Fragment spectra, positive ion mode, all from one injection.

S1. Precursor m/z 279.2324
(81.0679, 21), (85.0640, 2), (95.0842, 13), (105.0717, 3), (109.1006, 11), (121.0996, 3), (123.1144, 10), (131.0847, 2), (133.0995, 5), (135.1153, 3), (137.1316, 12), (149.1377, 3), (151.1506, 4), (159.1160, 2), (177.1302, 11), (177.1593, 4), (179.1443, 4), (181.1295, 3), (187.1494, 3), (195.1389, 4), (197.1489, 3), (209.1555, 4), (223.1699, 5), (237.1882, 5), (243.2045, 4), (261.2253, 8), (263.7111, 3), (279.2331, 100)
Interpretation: Fragments with one fitting formula: 137.1316 C10H17+, 109.1006 C8H13+. Elutes at 5.5 min.

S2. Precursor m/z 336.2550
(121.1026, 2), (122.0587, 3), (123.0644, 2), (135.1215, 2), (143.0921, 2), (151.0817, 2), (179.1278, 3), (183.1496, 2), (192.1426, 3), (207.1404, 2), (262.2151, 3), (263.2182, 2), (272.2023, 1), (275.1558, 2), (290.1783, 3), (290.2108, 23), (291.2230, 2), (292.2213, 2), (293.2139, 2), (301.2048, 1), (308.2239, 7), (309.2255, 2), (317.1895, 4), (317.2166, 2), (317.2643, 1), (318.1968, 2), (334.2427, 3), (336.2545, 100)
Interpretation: Neutral losses: C2H6O to 290.2108. Elutes at 5.5 min.

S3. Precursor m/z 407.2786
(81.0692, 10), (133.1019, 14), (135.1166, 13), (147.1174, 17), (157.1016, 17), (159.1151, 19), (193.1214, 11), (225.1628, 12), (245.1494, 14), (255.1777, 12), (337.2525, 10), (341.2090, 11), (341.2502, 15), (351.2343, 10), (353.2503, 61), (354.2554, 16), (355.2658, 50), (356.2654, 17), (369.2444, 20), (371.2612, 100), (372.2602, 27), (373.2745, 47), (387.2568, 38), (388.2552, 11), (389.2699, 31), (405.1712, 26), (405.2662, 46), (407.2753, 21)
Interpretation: Composition C24H39O5+; not identified further. A better scan would help confirm this. Elutes at 5.5 min.

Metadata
Organism: Mus musculus
Mass spectrometer: maXis
Preparation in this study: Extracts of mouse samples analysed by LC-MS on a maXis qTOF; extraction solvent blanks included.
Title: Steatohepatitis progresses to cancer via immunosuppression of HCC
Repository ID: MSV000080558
